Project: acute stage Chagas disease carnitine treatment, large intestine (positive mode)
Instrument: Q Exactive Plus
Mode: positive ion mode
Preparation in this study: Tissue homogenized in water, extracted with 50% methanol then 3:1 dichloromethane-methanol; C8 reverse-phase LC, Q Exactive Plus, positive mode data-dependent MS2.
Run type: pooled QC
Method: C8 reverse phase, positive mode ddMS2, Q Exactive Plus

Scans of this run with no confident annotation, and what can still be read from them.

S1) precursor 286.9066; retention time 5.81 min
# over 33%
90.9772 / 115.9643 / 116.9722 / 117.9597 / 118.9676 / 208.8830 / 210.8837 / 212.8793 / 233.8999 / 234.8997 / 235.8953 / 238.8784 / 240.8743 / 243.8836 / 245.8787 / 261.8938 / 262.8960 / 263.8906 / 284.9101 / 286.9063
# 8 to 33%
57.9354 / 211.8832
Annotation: Likely inorganic or metal-containing ion.

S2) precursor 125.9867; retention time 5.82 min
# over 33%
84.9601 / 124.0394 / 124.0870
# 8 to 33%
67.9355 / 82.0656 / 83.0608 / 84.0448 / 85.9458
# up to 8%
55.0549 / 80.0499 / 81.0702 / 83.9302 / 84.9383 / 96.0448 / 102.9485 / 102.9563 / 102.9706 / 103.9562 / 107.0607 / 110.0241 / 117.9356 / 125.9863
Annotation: No annotation.

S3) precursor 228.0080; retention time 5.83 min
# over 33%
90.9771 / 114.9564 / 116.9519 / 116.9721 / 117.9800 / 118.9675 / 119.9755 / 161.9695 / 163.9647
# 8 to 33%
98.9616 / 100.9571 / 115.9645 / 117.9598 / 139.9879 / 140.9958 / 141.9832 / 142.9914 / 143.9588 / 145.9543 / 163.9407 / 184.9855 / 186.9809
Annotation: Likely inorganic or metal-containing ion.

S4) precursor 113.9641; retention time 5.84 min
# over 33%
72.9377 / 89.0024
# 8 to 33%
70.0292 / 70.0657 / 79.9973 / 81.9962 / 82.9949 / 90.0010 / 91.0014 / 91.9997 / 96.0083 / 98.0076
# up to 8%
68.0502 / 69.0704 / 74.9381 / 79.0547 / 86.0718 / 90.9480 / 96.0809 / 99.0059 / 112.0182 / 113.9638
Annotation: No confident match or formula.

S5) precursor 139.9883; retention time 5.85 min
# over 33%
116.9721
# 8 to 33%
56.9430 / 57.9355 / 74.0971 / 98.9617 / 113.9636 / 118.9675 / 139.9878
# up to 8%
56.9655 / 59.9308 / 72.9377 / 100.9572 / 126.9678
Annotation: Likely inorganic or metal-containing ion.

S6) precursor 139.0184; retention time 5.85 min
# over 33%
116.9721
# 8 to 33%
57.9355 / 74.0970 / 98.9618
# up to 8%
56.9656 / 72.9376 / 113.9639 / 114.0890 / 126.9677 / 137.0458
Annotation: Likely inorganic or metal-containing ion.

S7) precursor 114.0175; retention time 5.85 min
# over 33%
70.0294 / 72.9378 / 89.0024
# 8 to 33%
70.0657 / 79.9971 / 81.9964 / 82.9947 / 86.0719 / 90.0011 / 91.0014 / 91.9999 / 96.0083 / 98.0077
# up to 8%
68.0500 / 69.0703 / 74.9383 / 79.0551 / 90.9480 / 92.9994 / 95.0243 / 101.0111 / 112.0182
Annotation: Precursor loses H2O to 96.0083. Small ions: 96.0083 C4H2NO2+, 70.0294 C3H4NO+.

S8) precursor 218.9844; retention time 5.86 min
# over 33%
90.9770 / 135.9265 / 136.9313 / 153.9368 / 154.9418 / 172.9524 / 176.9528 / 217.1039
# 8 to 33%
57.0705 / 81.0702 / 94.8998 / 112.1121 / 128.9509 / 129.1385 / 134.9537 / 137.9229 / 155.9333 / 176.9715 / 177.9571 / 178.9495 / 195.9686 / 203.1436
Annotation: Likely inorganic or metal-containing ion. A better scan would help confirm this.

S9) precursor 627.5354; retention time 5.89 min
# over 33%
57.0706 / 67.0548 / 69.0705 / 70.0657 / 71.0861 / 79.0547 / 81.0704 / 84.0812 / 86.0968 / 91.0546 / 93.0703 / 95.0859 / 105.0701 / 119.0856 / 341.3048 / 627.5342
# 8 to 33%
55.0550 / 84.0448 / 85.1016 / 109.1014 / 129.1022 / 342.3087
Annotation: Small ions: 119.0856 C9H11+, 109.1014 C8H13+, 105.0701 C8H9+, 95.0859 C7H11+, 93.0703 C7H9+, 91.0546 C7H7+, 86.0968 C5H12N+, 85.1016 C6H13+, 84.0812 C5H10N+, 84.0448 C4H6NO+, 81.0704 C6H9+, 79.0547 C6H7+, 71.0861 C5H11+, 70.0657 C4H8N+, 69.0705 C5H9+, 67.0548 C5H7+, 57.0706 C4H9+, 55.0550 C4H7+. Commonly read as 91.0546 (benzyl or tropylium), 84.0812 (lysine or pipecolate immonium), 84.0448 (glutamate or glutamine fragment), though other structures fit.

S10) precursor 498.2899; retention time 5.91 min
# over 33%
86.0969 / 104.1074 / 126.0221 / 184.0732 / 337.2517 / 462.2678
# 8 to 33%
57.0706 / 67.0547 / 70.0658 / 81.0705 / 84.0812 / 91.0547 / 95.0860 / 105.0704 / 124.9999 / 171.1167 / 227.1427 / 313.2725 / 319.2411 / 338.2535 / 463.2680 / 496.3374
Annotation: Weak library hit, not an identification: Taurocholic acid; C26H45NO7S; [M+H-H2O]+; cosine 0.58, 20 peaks. Small ions: 171.1167 C13H15+, 105.0704 C8H9+, 104.1074 C5H14NO+, 95.0860 C7H11+, 91.0547 C7H7+, 86.0969 C5H12N+, 84.0812 C5H10N+, 81.0705 C6H9+, 70.0658 C4H8N+, 67.0547 C5H7+, 57.0706 C4H9+. Commonly read as 104.1074 (choline), 84.0812 (lysine or pipecolate immonium), 70.0658 (proline immonium), though other structures fit.

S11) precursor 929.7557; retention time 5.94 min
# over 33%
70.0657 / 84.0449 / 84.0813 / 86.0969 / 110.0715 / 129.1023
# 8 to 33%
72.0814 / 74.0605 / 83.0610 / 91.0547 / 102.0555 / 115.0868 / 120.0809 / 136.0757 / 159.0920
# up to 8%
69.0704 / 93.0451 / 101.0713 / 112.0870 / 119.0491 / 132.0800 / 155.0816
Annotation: Small ions: 159.0920 C10H11N2+, 120.0809 C8H10N+, 115.0868 C5H11N2O+, 110.0715 C5H8N3+, 102.0555 C4H8NO2+, 101.0713 C4H9N2O+, 91.0547 C7H7+, 86.0969 C5H12N+, 84.0813 C5H10N+, 84.0449 C4H6NO+, 83.0610 C4H7N2+, 74.0605 C3H8NO+, 72.0814 C4H10N+, 70.0657 C4H8N+, 69.0704 C5H9+. Commonly read as 120.0809 (phenylalanine immonium), 110.0715 (histidine immonium), 84.0813 (lysine or pipecolate immonium), though other structures fit.

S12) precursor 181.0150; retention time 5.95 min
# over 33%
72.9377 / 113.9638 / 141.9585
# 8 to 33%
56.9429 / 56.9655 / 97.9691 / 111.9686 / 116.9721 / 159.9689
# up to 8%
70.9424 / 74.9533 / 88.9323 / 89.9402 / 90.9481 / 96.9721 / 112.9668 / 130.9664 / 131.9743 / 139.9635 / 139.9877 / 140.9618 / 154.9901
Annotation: Likely inorganic or metal-containing ion.

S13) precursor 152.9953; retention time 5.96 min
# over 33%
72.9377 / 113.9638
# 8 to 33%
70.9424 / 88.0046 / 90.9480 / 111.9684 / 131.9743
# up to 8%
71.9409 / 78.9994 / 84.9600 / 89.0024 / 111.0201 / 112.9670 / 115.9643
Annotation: Likely inorganic or metal-containing ion.

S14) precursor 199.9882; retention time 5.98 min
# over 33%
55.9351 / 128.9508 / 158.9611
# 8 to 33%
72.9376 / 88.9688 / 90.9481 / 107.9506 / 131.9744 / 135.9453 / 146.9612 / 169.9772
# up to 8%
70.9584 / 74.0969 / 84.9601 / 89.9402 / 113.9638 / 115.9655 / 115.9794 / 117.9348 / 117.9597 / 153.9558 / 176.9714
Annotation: Likely inorganic or metal-containing ion.

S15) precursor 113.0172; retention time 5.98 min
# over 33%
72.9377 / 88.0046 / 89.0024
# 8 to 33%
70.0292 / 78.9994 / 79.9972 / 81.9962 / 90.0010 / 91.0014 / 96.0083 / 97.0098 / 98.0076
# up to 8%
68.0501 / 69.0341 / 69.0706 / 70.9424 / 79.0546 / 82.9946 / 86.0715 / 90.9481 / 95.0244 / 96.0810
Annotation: Unknown.

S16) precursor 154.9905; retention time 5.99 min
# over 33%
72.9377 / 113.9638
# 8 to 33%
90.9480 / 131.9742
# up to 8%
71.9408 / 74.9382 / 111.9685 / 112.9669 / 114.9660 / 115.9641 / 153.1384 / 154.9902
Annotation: Likely inorganic or metal-containing ion.

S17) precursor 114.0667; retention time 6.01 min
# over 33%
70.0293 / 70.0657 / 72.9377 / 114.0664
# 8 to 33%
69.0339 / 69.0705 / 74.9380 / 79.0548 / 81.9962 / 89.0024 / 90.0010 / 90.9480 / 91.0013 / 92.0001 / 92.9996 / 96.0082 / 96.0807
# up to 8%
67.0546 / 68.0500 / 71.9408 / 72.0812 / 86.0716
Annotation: Tentative composition C4H8N3O+.

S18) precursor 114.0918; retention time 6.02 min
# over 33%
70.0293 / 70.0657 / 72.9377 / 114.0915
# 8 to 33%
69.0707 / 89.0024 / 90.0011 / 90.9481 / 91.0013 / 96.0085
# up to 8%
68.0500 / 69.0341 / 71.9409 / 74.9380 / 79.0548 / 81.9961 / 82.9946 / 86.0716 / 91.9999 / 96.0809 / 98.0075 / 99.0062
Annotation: C6H12NO+; most likely C6H11NO as [M+H]+. No structure assigned.

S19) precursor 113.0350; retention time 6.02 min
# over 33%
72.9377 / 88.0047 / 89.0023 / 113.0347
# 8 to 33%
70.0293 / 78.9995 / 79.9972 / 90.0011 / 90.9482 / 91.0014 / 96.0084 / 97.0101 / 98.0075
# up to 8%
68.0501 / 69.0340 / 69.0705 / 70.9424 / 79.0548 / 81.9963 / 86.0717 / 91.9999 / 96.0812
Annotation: Ion formula C4H5N2O2+; adduct and structure open. Much of the strong signal is not assigned to this ion.

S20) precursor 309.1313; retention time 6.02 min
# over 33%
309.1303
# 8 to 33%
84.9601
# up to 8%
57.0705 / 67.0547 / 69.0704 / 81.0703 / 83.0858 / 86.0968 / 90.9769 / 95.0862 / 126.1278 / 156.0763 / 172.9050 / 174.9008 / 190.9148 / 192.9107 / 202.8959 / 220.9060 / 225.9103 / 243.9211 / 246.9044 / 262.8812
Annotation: Tentative composition C12H17N6O4+. The call may need more than this one scan.

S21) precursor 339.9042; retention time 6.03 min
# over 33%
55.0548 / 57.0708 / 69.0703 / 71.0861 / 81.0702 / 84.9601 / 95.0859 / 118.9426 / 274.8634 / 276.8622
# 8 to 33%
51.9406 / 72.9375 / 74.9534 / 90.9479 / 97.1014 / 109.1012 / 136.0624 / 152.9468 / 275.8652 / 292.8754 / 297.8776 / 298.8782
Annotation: Small ions: 109.1012 C8H13+, 97.1014 C7H13+, 95.0859 C7H11+, 81.0702 C6H9+, 71.0861 C5H11+, 69.0703 C5H9+, 57.0708 C4H9+, 55.0548 C4H7+.

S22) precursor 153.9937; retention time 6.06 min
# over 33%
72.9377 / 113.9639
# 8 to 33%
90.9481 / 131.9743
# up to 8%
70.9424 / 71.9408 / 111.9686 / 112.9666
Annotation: Likely inorganic or metal-containing ion.
